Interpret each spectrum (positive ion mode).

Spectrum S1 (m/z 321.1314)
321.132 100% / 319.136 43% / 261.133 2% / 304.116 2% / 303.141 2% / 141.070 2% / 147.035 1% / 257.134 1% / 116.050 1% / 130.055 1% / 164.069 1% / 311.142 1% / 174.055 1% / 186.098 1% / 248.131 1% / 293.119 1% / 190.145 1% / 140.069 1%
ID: Best ion formula, uncertain: C12H26KO7+. This ion alone may not settle the call. Retention time: 34 s.

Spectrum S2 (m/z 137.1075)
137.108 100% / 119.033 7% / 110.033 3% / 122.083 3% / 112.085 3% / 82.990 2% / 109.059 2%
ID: Best ion formula, uncertain: C8H13N2+. Retention time: 41 s.

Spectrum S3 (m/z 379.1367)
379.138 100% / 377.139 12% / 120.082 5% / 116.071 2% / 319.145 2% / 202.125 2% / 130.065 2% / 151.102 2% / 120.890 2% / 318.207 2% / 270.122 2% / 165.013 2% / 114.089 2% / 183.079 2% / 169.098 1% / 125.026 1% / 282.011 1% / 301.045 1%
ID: Small ions: 130.065 C9H8N+, 116.071 C5H10NO2+. Often a marker: 130.065 (indole methylene); isomers are possible. Retention time: 42 s.

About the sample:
Organism: Homo sapiens
Mass spectrometer: maXis
Material: feces (swab extract)
Extract: 90% ethanol
Project: AMG 500 09202016
Tags: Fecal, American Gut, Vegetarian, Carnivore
